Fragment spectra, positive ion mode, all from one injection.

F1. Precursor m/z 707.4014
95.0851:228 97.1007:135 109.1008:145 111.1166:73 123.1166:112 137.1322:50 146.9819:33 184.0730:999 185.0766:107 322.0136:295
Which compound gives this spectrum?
By mass alone: 123.1166 C9H15+, 111.1166 C8H15+, 109.1008 C8H13+, 97.1007 C7H13+, 95.0851 C7H11+. No formula scored well. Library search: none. RT 3508 s.

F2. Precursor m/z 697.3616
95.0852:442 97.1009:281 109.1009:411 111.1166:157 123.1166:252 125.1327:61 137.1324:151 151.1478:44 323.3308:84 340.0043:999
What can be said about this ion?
By mass alone: 137.1324 C10H17+, 125.1327 C9H17+, 123.1166 C9H15+, 111.1166 C8H15+, 109.1009 C8H13+, 97.1009 C7H13+, 95.0852 C7H11+. No formula scored well. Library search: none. RT 3563 s.

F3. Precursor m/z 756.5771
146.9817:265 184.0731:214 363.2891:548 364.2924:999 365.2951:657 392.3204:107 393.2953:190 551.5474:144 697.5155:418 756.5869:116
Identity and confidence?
Tentative composition C43H81NO7P+. The selected precursor is its M+2 isotope peak. RT 3564 s.

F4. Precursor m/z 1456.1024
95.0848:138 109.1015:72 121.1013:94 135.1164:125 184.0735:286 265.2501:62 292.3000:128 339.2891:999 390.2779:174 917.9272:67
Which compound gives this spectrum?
Probably PE O-36:3, C41H78NO7P, as [2M+H]+. Another ion of the same compound would help confirm this. RT 3485 s.
Peak assignments: 95.0848 C7H11+; 109.1015 C8H13+; 121.1013 C9H13+; 135.1164 C10H15+; 184.0735 C5H15NO4P+; 292.3000 C20H38N+; 339.2891 C21H39O3+

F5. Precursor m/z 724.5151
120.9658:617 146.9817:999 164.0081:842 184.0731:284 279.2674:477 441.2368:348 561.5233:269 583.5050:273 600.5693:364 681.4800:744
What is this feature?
No formula scored well. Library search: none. RT 3550 s.

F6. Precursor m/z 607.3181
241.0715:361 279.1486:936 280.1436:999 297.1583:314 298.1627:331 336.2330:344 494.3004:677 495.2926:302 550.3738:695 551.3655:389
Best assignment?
Tentative composition C33H51O6P2+. The selected precursor is its M+2 isotope peak. RT 3482 s.

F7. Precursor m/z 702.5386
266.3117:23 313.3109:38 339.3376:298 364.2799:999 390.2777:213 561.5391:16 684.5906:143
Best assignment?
Tentative composition C39H77NO7P+. RT 3453 s.

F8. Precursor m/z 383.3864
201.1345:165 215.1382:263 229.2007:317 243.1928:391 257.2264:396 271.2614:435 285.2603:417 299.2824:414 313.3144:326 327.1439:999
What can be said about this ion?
Tentative composition C25H51O2+. Much of the strong signal is not assigned to this ion. RT 3593 s.

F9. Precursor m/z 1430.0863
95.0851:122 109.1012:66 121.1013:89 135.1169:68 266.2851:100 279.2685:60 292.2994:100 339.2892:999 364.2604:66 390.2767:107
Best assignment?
By mass alone: 135.1169 C10H15+, 121.1013 C9H13+, 109.1012 C8H13+, 95.0851 C7H11+. No formula scored well. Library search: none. RT 3476 s.

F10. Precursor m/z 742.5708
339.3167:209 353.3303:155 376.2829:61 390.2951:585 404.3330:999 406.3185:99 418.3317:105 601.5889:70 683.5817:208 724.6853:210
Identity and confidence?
Composition C42H81NO7P+; not identified further. This scan alone may not settle the call. RT 3566 s.

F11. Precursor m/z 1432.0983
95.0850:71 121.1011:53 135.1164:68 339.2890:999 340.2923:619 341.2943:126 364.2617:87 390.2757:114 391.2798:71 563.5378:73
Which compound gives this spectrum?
By mass alone: 135.1164 C10H15+, 121.1011 C9H13+, 95.0850 C7H11+. No formula scored well. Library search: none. RT 3479 s.

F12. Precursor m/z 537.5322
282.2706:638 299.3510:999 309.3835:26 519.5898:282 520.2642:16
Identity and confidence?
Composition C34H69N2O2+; not identified further. This scan alone may not settle the call. Much of the strong signal is not assigned to this ion. RT 3445 s.

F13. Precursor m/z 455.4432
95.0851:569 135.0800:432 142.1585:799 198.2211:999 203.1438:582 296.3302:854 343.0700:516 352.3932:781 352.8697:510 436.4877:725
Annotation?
Tentative composition C29H59O3+. This scan alone may not settle the call. RT 3594 s.

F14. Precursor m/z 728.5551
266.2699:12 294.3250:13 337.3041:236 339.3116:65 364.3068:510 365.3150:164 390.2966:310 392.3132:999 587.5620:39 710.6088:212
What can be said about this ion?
Tentative composition C41H79NO7P+. RT 3532 s.

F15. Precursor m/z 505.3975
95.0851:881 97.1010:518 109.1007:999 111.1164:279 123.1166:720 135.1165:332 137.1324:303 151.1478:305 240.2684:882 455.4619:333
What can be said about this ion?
Tentative composition C30H53N2O4+. This scan alone may not settle the call. RT 3602 s.
Peak assignments: 95.0851 C7H11+; 97.1010 C7H13+; 109.1007 C8H13+; 111.1164 C8H15+; 123.1166 C9H15+; 135.1165 C10H15+; 137.1324 C10H17+; 151.1478 C11H19+; 240.2684 C16H34N+

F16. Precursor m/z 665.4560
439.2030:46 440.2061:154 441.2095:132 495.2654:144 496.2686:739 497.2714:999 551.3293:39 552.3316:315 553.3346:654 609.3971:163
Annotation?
Tentative composition C42H64O4P+. The selected precursor is its M+2 isotope peak. RT 3528 s.

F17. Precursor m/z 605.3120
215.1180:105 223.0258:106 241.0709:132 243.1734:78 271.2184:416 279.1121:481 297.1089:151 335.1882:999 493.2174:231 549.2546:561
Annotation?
[M+H]+ of C33H50O6P2, probably Bis (2,4-di-tert-butylphenyl) pentaerythritol diphosphite, CC(C)(C)c1ccc(OP2OCC3(CO2)COP(Oc2ccc(C(C)(C)C)cc2C(C)(C)C)OC3)c(C(C)(C)C)c1. This scan alone may not settle the call. RT 3475 s.
Peak assignments: 243.1734 C17H23O+; 279.1121 C8H25O6P2+; 335.1882 C16H33O3P2+; 549.2546 C29H43O6P2+ loss of C4H8
Structure candidates for C33H50O6P2 [M+H]+, most likely first: Bis (2,4-di-tert-butylphenyl) pentaerythritol diphosphite, CC(C)(C)c1ccc(OP2OCC3(CO2)COP(Oc2ccc(C(C)(C)C)cc2C(C)(C)C)OC3)c(C(C)(C)C)c1 (0.73); none of these (0.27)

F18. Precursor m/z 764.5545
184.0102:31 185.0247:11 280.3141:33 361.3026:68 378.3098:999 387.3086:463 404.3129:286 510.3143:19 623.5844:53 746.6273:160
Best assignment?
Composition C44H79NO7P+; not identified further. This scan alone may not settle the call. RT 3430 s.

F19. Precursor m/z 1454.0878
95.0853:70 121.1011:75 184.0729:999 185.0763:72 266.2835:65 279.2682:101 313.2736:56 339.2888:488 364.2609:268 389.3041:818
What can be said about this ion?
By mass alone: 121.1011 C9H13+, 95.0853 C7H11+. No formula scored well. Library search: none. RT 3458 s.

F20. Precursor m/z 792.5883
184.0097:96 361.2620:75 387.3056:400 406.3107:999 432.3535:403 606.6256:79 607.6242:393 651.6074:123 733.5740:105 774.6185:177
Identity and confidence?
Tentative composition C46H83NO7P+. This scan alone may not settle the call. RT 3599 s.
Peak assignments: 387.3056 C29H39+; 406.3107 C28H40NO+; 651.6074 C45H79O2+ loss of CH4NO5P; 733.5740 C44H80NO5P+•

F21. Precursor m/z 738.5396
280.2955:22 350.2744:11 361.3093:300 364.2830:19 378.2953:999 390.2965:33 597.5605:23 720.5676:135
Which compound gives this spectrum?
Composition C42H77NO7P+; not identified further. This scan alone may not settle the call. RT 3381 s.

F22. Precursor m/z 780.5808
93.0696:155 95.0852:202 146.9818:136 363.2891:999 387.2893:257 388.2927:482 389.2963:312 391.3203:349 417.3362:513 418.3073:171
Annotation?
By mass alone: 95.0852 C7H11+, 93.0696 C7H9+. No formula scored well. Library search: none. RT 3574 s.

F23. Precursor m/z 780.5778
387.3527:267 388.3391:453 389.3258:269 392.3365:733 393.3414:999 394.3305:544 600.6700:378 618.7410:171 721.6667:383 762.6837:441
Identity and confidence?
Tentative composition C45H81NO7P+. The selected precursor is its M+2 isotope peak. RT 3506 s.

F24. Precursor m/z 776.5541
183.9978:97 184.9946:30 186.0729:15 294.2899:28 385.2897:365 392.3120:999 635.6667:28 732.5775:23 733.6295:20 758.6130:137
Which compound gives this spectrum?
Tentative composition C45H79NO7P+. This scan alone may not settle the call. RT 3484 s.

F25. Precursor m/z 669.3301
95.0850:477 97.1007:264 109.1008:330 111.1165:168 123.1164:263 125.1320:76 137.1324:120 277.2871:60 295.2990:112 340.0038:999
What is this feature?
By mass alone: 137.1324 C10H17+, 125.1320 C9H17+, 123.1164 C9H15+, 111.1165 C8H15+, 109.1008 C8H13+, 97.1007 C7H13+, 95.0850 C7H11+. No formula scored well. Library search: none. RT 3392 s.

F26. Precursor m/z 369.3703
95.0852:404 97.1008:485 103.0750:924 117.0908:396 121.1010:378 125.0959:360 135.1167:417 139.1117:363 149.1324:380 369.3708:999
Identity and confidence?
Tentative composition C24H49O2+. RT 3489 s.
Peak assignments: 95.0852 C7H11+; 97.1008 C7H13+; 103.0750 C5H11O2+; 117.0908 C6H13O2+; 121.1010 C9H13+; 125.0959 C8H13O+; 135.1167 C10H15+; 139.1117 C9H15O+; 149.1324 C11H17+; 369.3708 C24H49O2+ precursor

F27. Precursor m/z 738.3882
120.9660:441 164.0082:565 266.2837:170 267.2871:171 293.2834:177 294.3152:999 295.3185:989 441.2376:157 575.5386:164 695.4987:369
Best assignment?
No formula scored well. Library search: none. RT 3571 s.

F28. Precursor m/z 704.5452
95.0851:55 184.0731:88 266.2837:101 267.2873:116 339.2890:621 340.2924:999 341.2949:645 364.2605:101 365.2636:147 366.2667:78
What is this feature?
Tentative composition C39H77NO7P+. The selected precursor is its M+2 isotope peak. RT 3462 s.

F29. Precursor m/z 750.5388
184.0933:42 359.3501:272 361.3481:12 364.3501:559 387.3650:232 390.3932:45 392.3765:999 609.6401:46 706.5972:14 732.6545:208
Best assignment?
Composition C43H77NO7P+; not identified further. This scan alone may not settle the call. Much of the strong signal is not assigned to this ion. RT 3402 s.

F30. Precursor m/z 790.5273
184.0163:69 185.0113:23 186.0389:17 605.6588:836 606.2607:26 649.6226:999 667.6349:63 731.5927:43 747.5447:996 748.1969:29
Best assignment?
Tentative composition C43H78NNaO8P+. This scan alone may not settle the call. Much of the strong signal is not assigned to this ion. RT 3416 s.

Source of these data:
Source: Homo sapiens
MS platform: LTQ Orbitrap Velos
Treatment: mock infection
Material: Calu-3 2B4 cells
Method: lipidomics, positive mode
Time: 12 hours
Project: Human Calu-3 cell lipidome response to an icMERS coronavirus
